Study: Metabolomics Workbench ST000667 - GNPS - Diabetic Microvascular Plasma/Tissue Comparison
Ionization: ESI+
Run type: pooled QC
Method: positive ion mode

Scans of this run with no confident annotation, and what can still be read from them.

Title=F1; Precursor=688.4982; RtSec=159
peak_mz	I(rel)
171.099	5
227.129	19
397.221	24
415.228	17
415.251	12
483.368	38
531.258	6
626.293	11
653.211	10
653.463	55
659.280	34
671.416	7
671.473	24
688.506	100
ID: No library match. No confident formula. Precursor loses NH3 to 671.473, H2O + NH3 to 653.463.

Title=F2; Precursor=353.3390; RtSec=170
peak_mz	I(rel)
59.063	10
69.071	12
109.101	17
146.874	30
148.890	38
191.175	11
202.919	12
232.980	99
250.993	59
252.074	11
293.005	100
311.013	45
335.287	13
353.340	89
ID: Ion formula probably C23H45O2+. This scan alone may not settle the call.

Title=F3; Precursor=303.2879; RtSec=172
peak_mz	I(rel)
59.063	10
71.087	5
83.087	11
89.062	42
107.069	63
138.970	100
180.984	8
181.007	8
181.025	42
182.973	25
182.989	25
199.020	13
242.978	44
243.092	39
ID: Ion formula probably C18H39O3+. The call may need more than this one scan. Much of the strong signal is not assigned to this ion.
